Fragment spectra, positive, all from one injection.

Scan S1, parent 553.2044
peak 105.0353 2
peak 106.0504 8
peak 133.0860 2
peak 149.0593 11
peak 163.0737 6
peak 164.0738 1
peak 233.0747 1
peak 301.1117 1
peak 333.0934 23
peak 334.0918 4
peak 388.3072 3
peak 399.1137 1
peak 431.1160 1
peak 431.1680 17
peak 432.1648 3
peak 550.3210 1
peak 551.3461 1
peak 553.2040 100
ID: Ion formula probably C28H34NaO10+. A better scan would help confirm this. (p = 0.73). RT 6.8 min.
Chance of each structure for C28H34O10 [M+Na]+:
- 0.26 bis[2-(2-benzoyloxyethoxy)ethyl] hexanedioate, O=C(CCCCC(=O)OCCOCCOC(=O)c1ccccc1)OCCOCCOC(=O)c1ccccc1
- 0.74 something else

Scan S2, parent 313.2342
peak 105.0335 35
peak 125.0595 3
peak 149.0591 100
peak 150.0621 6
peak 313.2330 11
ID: Formula candidates: C16H34NaO4+, score 0.10. RT 6.6 min.

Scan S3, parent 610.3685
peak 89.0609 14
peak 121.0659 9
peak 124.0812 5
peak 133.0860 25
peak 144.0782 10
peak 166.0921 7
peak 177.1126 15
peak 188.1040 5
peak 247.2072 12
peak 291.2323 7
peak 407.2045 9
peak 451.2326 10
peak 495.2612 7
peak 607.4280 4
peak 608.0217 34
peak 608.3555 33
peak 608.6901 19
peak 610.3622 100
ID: By mass alone: 133.0860 C6H13O3+. RT 6.9 min.

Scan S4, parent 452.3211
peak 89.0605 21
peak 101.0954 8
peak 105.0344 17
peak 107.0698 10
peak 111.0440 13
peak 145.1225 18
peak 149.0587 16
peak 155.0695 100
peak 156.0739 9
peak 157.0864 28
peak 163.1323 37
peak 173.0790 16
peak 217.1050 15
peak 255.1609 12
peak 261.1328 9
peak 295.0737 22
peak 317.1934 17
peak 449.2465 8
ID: [M+NH4]+ of C22H42O8; best candidate, uncertain: Bis[2-(2-butoxyethoxy)ethyl] hexandioate, CCCCOCCOCCOC(=O)CCCCC(=O)OCCOCCOCCCC. (p = 0.66). RT 6.7 min.
Chance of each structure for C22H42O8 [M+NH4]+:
- 0.66 Bis[2-(2-butoxyethoxy)ethyl] hexandioate, CCCCOCCOCCOC(=O)CCCCC(=O)OCCOCCOCCCC
- 0.05 bis[2-[2-(2-methylpropoxy)ethoxy]ethyl] hexanedioate, CC(C)COCCOCCOC(=O)CCCCC(=O)OCCOCCOCC(C)C
- 0.29 something else

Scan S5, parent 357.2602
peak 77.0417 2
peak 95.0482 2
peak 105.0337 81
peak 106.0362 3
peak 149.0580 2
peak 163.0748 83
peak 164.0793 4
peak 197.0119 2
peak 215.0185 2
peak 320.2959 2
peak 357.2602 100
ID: No annotation. RT 6.6 min.

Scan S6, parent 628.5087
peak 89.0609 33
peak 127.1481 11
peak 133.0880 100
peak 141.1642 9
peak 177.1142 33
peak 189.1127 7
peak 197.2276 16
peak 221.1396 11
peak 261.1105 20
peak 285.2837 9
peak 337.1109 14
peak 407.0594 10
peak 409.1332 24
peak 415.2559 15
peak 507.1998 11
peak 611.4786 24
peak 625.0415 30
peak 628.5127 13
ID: By mass alone: 141.1642 C10H21+, 127.1481 C9H19+. RT 7.8 min.

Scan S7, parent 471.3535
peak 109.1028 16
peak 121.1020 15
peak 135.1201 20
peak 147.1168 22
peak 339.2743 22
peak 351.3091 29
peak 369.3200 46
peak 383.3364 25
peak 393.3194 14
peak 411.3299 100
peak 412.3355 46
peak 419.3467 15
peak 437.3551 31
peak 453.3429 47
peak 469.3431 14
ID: Mass differences fit H2O to 453.3429. By mass alone: 147.1168 C11H15+. RT 8.0 min.

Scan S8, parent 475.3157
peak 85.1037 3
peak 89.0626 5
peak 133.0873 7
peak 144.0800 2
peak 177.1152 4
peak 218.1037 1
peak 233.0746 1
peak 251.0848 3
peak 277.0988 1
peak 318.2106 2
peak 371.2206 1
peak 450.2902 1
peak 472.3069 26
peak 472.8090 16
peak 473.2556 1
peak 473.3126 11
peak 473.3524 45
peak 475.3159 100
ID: Ion formula probably C27H43N2O5+. This spectrum alone may not be enough to confirm it. RT 7.2 min.

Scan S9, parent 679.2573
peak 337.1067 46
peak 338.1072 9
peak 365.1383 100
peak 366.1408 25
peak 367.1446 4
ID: Formula candidates: C33H43O15+, score 0.86. The first would be C33H42O15 as [M+H]+. RT 9.7 min.

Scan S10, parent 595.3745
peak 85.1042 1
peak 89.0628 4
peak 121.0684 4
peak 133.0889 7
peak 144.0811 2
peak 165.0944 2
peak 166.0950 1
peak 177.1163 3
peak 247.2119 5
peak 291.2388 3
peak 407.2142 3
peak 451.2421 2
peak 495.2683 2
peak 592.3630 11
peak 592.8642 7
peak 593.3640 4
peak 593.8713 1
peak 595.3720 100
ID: By mass alone: 144.0811 C10H10N+. RT 7.0 min.

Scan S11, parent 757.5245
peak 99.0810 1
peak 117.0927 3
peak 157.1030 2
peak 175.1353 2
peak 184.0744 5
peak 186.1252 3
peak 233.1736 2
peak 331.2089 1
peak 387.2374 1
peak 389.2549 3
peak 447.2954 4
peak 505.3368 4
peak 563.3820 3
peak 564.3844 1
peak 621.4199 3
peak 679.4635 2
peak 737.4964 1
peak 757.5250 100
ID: Ion formula probably C42H75N2NaO6P+. This ion alone may not settle the call. (p = 0.86). RT 9.4 min.

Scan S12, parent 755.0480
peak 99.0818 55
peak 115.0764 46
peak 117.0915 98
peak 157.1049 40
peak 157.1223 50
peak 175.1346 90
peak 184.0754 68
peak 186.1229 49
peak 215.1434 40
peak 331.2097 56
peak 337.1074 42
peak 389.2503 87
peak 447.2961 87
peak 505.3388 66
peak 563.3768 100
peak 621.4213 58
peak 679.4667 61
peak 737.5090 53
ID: By mass alone: 157.1223 C9H17O2+, 117.0915 C6H13O2+. RT 9.5 min.

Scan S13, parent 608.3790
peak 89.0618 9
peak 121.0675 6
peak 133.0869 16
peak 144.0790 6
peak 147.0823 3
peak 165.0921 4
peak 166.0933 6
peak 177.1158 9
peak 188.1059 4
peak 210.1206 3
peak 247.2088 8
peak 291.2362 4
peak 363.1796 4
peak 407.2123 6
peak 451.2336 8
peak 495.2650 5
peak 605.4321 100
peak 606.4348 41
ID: Ion formula probably C26H58NO14+. A better scan would help confirm this. Much of the strong signal is not assigned to this ion. RT 6.9 min.

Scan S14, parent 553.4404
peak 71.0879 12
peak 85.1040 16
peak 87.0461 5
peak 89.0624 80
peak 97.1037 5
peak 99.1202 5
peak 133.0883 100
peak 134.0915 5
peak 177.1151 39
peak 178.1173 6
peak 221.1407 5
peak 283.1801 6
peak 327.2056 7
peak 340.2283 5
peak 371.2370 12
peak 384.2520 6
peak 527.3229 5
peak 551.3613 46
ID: Ion formula probably C28H61N2O8+. This ion alone may not settle the call. RT 7.3 min.

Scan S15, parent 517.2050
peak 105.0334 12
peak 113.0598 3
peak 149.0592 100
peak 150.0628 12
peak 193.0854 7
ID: Ion formula probably C27H33O10+. (p = 0.90). RT 6.5 min.

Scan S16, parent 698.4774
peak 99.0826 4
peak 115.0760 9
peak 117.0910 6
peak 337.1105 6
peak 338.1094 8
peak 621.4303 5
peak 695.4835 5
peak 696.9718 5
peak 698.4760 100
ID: Ion formula probably C38H69NO8P+. A better scan would help confirm this. RT 9.1 min.

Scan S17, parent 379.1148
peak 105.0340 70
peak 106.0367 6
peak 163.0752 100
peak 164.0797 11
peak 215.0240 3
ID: Likely formula C20H20O6 ([M+Na]+, ion C20H20NaO6+). A better scan would help confirm this. (p = 0.74). RT 6.7 min.

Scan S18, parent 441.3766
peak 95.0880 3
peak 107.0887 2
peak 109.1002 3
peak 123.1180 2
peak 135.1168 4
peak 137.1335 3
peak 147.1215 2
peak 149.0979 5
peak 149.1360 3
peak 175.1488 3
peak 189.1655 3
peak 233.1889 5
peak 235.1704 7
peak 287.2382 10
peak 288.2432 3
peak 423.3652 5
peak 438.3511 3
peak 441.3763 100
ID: Mass differences fit H2O to 423.3652. By mass alone: 135.1168 C10H15+, 109.1002 C8H13+. RT 8.9 min.

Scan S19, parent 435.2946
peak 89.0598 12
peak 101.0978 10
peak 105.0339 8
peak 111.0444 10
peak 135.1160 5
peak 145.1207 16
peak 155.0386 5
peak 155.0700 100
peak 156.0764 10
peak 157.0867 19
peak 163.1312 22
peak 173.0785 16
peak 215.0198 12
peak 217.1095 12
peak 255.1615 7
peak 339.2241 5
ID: [M+H]+ of C22H42O8; a weak lead is Bis[2-(2-butoxyethoxy)ethyl] hexandioate, CCCCOCCOCCOC(=O)CCCCC(=O)OCCOCCOCCCC or something close to it. This ion alone may not settle the call. (p = 0.52). RT 6.7 min.

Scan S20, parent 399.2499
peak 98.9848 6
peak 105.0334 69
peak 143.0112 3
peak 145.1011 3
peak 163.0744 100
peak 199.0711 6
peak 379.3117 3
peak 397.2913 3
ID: [M+H]+ of C18H39O7P; best candidate, uncertain: Tri(butoxyethyl)phosphate, CCCCOCCOP(=O)(OCCOCCCC)OCCOCCCC. Likely class: Organic phosphoric acids and derivatives. A better scan would help confirm this. (p = 0.70). RT 6.8 min.
Chance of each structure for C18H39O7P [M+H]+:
- 0.75 Tri(butoxyethyl)phosphate, CCCCOCCOP(=O)(OCCOCCCC)OCCOCCCC
- 0.03 tris[1-(2-methylpropoxy)ethyl] phosphate, CC(C)COC(C)OP(=O)(OC(C)OCC(C)C)OC(C)OCC(C)C
- 0.03 tris[2-(2-methylpropoxy)ethyl] phosphate, CC(C)COCCOP(=O)(OCCOCC(C)C)OCCOCC(C)C
- 0.19 something else

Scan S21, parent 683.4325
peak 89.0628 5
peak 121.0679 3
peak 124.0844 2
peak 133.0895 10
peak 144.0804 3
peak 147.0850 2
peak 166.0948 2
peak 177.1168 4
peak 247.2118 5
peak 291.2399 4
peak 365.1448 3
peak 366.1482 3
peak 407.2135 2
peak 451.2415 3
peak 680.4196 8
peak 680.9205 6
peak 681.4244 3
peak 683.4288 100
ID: Ion formula probably C35H64NaO11+. A better scan would help confirm this. RT 7.0 min.

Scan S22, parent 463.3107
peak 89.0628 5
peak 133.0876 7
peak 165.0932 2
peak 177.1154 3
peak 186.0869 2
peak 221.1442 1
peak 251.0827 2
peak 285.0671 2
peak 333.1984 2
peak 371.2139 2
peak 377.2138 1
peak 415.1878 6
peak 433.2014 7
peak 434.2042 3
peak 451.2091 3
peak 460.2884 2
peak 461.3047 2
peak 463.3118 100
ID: Ion formula probably C24H44N2NaO5+. This ion alone may not settle the call. RT 7.2 min.

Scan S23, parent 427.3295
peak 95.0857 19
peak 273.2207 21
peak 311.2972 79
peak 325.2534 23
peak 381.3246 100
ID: Mass differences fit CH2O2 to 381.3246. Ion formula probably C27H43N2O2+. (p = 0.68). RT 8.0 min.

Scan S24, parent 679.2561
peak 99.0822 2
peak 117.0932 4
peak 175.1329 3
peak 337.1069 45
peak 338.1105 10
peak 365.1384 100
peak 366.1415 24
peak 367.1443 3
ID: Formula candidates: C31H44NaO15+, score 0.16. RT 9.0 min.

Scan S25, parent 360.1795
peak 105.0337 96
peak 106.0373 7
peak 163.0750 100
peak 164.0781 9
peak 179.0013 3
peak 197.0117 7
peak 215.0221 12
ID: [M+NH4]+ of C20H22O5; best candidate, uncertain: Di(propylene glycol) dibenzoate, CC(COCC(C)OC(=O)c1ccccc1)OC(=O)c1ccccc1. Likely class: Benzene and substituted derivatives. (p = 0.62). RT 6.7 min.
Chance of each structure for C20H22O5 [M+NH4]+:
- 0.62 Di(propylene glycol) dibenzoate, CC(COCC(C)OC(=O)c1ccccc1)OC(=O)c1ccccc1
- 0.14 2-(2-benzoyloxypropoxy)propyl benzoate, CC(COC(=O)c1ccccc1)OCC(C)OC(=O)c1ccccc1
- 0.06 2-(1-benzoyloxypropan-2-yloxy)propyl benzoate, CC(COC(=O)c1ccccc1)OC(C)COC(=O)c1ccccc1
- 0.04 3-(3-benzoyloxypropoxy)propyl benzoate, O=C(OCCCOCCCOC(=O)c1ccccc1)c1ccccc1
- 0.14 something else

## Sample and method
Organism: Homo sapiens
Mass spectrometer: maXis
Preparation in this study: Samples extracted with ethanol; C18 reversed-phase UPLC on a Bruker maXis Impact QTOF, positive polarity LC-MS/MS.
Clinical group: healthy late preterm infant
Material: feces
Method: C18 RP-UPLC maXis Impact positive mode
Tags: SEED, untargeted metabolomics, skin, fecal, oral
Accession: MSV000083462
